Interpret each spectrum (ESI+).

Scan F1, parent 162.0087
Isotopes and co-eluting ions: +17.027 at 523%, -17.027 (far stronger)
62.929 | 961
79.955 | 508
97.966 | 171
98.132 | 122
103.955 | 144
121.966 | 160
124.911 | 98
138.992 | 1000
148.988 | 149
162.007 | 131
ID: Reads as inorganic or metal-containing ion. Eluted at 11.2 min. CE 35.

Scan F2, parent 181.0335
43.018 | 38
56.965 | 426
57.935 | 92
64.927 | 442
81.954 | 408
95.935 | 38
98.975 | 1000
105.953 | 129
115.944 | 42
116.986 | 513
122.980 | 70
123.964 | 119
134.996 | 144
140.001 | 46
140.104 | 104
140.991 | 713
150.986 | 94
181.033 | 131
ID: Reads as inorganic or metal-containing ion. The spectrum may be mixed. Eluted at 11.1 min. CE 35.

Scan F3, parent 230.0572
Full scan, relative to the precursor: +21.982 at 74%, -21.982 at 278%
62.982 | 755
99.966 | 583
109.076 | 1000 = C6H9N2+
124.087 | 678 = C6H10N3+
146.074 | 773 = C5H12N3S+ (loss of CHNaO3)
148.162 | 752
230.057 | 612 = precursor
ID: Ion C6H13N3NaO3S+, likely [M+Na]+ of C6H13N3O3S; structure open. This ion alone may not settle the call. Eluted at 11.2 min. CE 35.

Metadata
Organism or sample type: Homo sapiens
Mass spectrometer: Thermo Orbitrap Fusion Lumos Tribrid
Treatment: rapamycin (mTOR inhibitor)
Health: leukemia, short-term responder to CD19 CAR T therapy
Material: CAR-T cells
Method: HILIC positive mode
Run details: outcome: Short term responders
Data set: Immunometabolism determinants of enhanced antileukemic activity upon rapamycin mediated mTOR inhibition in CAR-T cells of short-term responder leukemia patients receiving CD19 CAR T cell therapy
